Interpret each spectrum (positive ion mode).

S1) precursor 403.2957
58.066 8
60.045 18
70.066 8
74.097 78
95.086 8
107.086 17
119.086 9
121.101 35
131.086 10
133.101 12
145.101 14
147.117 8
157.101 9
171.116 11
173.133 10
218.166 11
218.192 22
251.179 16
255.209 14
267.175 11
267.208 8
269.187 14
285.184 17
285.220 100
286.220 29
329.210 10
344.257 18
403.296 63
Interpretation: Small ions: 119.086 C9H11+, 107.086 C8H11+, 95.086 C7H11+, 70.066 C4H8N+. No formula scored well. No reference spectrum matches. Eluted at 190 s.

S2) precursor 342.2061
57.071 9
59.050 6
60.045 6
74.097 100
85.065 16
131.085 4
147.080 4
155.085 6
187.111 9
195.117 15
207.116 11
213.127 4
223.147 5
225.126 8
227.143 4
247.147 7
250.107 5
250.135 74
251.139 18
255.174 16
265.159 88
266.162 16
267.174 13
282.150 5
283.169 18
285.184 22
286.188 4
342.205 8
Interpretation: Ion formula probably C21H28NO3+. Eluted at 190 s.
Peaks: 342.205: C21H28NO3+ (precursor) | 285.184: C19H25O2+ | 283.169: C19H23O2+ | 282.150: C18H20NO2+ | 267.174: C19H23O+ | 265.159: C19H21O+ | 255.174: C18H23O+ | 250.135: C18H18O+• | 227.143: C16H19O+ | 213.127: C15H17O+ | 207.116: C16H15+ | 195.117: C15H15+ | 187.111: C13H15O+ | 155.085: C12H11+ | 147.080: C10H11O+ | 85.065: C5H9O+ | 74.097: C4H12N+ | 60.045: C2H6NO+ | 59.050: C3H7O+ | 57.071: C4H9+

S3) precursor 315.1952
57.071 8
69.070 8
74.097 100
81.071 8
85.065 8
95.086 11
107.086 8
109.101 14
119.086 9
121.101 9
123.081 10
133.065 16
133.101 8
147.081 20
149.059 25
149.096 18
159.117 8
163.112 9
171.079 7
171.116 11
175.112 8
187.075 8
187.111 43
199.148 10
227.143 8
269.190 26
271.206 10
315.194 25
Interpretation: Composition C20H27O3+; not identified further. Eluted at 191 s.
Peaks: 315.194: C20H27O3+ (precursor) | 271.206: C19H27O+ | 269.190: C19H25O+ | 227.143: C16H19O+ | 199.148: C15H19+ | 187.111: C13H15O+ | 187.075: C12H11O2+ | 175.112: C12H15O+ | 171.116: C13H15+ | 163.112: C11H15O+ | 149.096: C10H13O+ | 149.059: C9H9O2+ | 147.081: C10H11O+ | 133.065: C9H9O+ | 123.081: C8H11O+ | 119.086: C9H11+ | 109.101: C8H13+ | 107.086: C8H11+ | 95.086: C7H11+ | 85.065: C5H9O+ | 81.071: C6H9+ | 69.070: C5H9+ | 57.071: C4H9+

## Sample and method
Source given for the study: environmental samples
Acquired on: Q Exactive HF
Study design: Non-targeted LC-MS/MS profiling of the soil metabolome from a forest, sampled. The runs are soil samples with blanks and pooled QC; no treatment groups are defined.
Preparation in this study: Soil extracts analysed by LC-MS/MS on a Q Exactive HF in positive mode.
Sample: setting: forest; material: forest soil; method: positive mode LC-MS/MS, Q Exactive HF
Study: Tuebingen Forest Soil Meta-Metabolome
Accession: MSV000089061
